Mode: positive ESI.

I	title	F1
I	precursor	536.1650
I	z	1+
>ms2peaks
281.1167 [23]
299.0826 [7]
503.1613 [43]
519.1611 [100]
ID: Likely siloxane background ion. This scan alone may not settle the call. Observed at 18.8 min.

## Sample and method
Organism or sample type: Homo sapiens
Mass spectrometer: LTQ Orbitrap Velos
Preparation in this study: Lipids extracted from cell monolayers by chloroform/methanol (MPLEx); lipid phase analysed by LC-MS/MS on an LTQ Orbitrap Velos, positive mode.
Sample metadata: treatment: mock infection (no virus); method: lipidomics LC-MS/MS positive mode, LTQ Orbitrap Velos; material: hepatocarcinoma cell line cells; extract: chloroform/methanol lipid phase (MPLEx); time: 8 h
Title: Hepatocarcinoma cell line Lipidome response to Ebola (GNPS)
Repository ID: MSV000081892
